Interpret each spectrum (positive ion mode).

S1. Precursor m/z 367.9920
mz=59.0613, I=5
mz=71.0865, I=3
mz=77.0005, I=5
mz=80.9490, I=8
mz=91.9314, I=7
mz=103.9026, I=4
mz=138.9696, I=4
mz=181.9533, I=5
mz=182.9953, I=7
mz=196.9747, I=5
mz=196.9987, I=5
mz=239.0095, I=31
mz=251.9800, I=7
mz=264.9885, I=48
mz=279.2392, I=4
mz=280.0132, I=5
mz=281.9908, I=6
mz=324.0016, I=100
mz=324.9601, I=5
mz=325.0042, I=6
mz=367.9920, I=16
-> Likely metal adduct ion. This scan alone may not settle the call. RT 1.5 min.

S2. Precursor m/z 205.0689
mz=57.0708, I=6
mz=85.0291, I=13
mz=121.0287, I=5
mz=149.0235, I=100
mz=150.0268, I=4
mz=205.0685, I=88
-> Composition C6H14NaO6+; not identified further. This scan alone may not settle the call. RT 1.6 min.

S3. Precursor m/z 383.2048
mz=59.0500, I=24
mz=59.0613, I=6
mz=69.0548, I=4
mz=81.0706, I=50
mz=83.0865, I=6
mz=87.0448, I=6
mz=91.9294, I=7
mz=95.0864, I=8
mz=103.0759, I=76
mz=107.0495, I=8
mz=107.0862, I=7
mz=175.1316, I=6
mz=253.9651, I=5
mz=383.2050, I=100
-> Tentative composition C18H32NaO7+. The call may need more than this one scan. RT 1.3 min.
Possible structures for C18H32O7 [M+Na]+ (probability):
  Tributyl citrate, CCCCOC(=O)CC(O)(CC(=O)OCCCC)C(=O)OCCCC (0.32)
  tris(2-methylpropyl) 2-hydroxypropane-1,2,3-tricarboxylate, CC(C)COC(=O)CC(O)(CC(=O)OCC(C)C)C(=O)OCC(C)C (0.05)
  dibutyl 2-(1-butylperoxyethenyl)-2-hydroxybutanedioate, C=C(OOCCCC)C(O)(CC(=O)OCCCC)C(=O)OCCCC (0.05)
  other (0.58)

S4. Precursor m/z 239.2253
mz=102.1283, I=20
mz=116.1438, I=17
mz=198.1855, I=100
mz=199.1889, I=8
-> Small ions: 116.1438 C7H18N+, 102.1283 C6H16N+. RT 1.6 min.

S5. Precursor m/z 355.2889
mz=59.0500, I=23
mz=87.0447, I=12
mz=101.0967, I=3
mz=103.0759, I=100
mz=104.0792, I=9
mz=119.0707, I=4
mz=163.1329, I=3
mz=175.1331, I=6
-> Likely formula C17H36O6 ([M+NH4]+, ion C17H40NO6+). What was isolated is the M+1 isotope of that ion. RT 1.3 min.

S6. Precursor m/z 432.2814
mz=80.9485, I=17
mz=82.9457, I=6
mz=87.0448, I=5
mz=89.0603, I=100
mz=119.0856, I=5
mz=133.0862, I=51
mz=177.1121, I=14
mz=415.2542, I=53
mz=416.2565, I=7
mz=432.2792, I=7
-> Precursor loses NH3 to 415.2542. Likely Nonaethylene glycol, OCCOCCOCCOCCOCCOCCOCCOCCOCCO (C18H38O10, [M+NH4]+). Class: Organooxygen compounds. RT 1.6 min.
Possible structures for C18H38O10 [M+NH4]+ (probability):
  Nonaethylene glycol, OCCOCCOCCOCCOCCOCCOCCOCCOCCO (0.86)
  other (0.14)

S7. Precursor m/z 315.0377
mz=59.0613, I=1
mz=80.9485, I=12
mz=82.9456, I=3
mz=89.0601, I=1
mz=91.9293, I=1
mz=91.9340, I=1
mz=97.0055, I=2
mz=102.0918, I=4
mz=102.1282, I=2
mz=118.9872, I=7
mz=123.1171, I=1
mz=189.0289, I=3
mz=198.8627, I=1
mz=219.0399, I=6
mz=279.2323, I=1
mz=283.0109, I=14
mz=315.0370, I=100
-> Precursor loses CH4O to 283.0109. Likely formula C7H18O8P2 ([M+Na]+, ion C7H18NaO8P2+). Class: Organic phosphonic acids and derivatives. This ion alone may not settle the call. RT 1.6 min.

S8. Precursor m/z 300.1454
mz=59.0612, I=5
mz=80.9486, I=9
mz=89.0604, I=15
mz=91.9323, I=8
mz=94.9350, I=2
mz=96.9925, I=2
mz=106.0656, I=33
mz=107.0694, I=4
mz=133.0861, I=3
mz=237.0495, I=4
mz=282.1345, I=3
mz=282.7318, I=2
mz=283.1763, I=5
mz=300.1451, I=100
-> Small ions: 106.0656 C7H8N+, 89.0604 C4H9O2+. Candidate ion formulas, none certain: C14H22NO6+ (score 0.71, explains 52%); C15H18N5O2+ (score 0.11, explains 54%). Top candidate: [M+H]+ of C14H21NO6. RT 1.6 min.

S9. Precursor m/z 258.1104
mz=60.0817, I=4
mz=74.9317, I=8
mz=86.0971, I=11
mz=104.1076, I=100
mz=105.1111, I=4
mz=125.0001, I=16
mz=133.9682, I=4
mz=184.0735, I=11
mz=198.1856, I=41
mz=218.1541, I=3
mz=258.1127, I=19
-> Small ions: 104.1076 C5H14NO+, 86.0971 C5H12N+. RT 1.6 min.

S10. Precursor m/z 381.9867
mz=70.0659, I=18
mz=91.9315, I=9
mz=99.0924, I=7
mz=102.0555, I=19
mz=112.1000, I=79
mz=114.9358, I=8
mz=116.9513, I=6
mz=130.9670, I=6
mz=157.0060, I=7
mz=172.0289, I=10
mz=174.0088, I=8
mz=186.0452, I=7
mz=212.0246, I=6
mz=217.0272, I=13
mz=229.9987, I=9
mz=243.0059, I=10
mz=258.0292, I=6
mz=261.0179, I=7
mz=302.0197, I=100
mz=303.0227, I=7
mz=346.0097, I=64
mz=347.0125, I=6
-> Reads as iron adduct ion (FeC13H12NO9+). RT 1.6 min.

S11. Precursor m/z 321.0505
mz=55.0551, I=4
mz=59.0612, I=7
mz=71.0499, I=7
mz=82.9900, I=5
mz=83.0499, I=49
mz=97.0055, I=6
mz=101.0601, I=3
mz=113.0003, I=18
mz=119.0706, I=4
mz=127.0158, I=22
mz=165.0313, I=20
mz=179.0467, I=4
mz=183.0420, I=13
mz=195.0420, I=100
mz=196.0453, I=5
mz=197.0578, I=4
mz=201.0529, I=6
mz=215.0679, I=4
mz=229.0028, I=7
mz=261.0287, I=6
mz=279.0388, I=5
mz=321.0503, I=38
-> Small ions: 71.0499 C4H7O+, 59.0612 C2H7N2+. RT 1.7 min.

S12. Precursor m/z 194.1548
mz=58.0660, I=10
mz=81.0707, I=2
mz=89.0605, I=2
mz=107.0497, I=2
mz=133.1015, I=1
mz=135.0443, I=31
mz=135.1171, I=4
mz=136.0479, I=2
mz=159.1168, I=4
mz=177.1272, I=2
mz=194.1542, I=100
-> Likely formula C12H19NO ([M+H]+, ion C12H20NO+). RT 1.5 min.

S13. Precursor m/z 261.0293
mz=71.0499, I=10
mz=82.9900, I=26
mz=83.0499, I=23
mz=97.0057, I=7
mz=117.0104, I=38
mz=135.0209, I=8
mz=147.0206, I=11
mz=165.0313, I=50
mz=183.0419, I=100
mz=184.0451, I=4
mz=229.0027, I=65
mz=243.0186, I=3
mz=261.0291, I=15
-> Reads as calcium adduct ion (CaC8H13O7+). RT 1.6 min.

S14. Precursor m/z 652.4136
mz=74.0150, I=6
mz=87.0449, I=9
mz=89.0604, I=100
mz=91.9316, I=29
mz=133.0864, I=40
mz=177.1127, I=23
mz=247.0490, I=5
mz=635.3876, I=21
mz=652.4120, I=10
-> Precursor loses NH3 to 635.3876. Likely HO-PEG14-OH, OCCOCCOCCOCCOCCOCCOCCOCCOCCOCCOCCOCCOCCOCCO (C28H58O15, [M+NH4]+). Class: Organooxygen compounds. RT 1.6 min.
Possible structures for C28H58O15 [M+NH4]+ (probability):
  HO-PEG14-OH, OCCOCCOCCOCCOCCOCCOCCOCCOCCOCCOCCOCCOCCOCCO (0.83)
  other (0.17)

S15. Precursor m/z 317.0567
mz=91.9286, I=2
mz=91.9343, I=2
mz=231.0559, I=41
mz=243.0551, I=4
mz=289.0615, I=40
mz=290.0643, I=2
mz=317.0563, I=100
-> Precursor loses CO to 289.0615, C2H2O3 to 243.0551, C3H2O3 to 231.0559. Candidate ion formulas, none certain: C13H14N2NaO4S+ (score 0.09, explains 76%). RT 1.5 min.

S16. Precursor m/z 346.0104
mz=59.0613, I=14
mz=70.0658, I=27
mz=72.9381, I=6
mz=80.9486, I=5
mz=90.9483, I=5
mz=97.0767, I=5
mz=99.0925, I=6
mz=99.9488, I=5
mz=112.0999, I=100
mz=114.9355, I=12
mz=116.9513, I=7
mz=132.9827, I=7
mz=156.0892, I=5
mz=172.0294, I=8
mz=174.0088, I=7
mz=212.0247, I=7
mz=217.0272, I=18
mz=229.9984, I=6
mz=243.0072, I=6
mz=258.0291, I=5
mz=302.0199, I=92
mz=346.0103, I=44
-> Precursor loses CO2 to 302.0199. Small ions: 99.0925 C5H11N2+, 70.0658 C4H8N+, 59.0613 C2H7N2+. RT 1.5 min.

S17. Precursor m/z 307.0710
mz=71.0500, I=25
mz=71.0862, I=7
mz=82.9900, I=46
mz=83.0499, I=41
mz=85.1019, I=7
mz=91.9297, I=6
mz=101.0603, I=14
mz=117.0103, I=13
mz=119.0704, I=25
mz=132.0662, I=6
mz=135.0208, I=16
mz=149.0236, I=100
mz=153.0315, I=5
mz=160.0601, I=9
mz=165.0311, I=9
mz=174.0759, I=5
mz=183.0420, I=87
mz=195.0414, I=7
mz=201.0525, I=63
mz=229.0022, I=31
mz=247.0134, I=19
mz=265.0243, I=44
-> Precursor loses C3H6 to 265.0243. Small ions: 119.0704 C5H11O3+, 83.0499 C5H7O+, 71.0500 C4H7O+. RT 1.6 min.

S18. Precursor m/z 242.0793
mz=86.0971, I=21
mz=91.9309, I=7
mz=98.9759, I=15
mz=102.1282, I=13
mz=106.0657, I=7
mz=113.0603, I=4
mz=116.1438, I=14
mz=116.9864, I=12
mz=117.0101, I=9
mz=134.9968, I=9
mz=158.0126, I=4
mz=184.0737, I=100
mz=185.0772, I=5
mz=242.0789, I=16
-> Tentative composition C7H17NO6P+. RT 1.6 min.
Possible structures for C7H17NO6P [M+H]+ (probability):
  C[N+](C)(C)CCOP(=O)(O)OCC(=O)O (0.38)
  other (0.62)

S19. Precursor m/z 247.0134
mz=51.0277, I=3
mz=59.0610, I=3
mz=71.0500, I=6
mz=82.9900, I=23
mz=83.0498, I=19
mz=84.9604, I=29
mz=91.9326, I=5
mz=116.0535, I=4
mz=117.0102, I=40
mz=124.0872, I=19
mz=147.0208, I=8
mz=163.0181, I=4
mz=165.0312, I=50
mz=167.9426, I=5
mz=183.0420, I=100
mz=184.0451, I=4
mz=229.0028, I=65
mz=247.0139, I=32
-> Precursor loses H2O to 229.0028. Likely formula C5H12O7P2 ([M+H]+, ion C5H13O7P2+). RT 1.6 min.

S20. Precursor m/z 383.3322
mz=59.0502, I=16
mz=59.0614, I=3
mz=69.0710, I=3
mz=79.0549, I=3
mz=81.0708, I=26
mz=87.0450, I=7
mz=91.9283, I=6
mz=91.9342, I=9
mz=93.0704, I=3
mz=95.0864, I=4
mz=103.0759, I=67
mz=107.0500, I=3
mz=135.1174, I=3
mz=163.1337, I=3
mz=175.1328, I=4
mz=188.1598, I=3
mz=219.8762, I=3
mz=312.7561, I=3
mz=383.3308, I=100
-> Tentative composition C27H43O+. This scan alone may not settle the call. RT 1.2 min.

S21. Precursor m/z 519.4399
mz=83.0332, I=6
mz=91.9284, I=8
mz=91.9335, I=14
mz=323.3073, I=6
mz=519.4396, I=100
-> Composition C31H60NaO4+; not identified further. This ion alone may not settle the call. RT 1.2 min.

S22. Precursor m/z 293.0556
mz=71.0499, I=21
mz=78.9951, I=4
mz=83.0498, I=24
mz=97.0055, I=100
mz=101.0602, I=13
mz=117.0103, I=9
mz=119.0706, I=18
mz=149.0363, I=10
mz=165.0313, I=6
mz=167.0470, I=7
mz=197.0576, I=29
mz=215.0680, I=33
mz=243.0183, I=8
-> Likely formula C7H18O8P2 ([M+H]+, ion C7H19O8P2+). Class: Organic phosphonic acids and derivatives. This scan alone may not settle the call. RT 1.6 min.
Possible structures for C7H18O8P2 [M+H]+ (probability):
  CP(=O)(O)OCC(CO)(CO)COP(C)(=O)O (0.37)
  other (0.63)

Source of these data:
Organism: Homo sapiens
Acquired on: Q-Exactive
Preparation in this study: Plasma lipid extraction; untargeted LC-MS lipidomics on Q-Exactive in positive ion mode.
Material: plasma
Clinical group: early-stage lung cancer
Method: positive mode LC-MS, Q-Exactive
Study: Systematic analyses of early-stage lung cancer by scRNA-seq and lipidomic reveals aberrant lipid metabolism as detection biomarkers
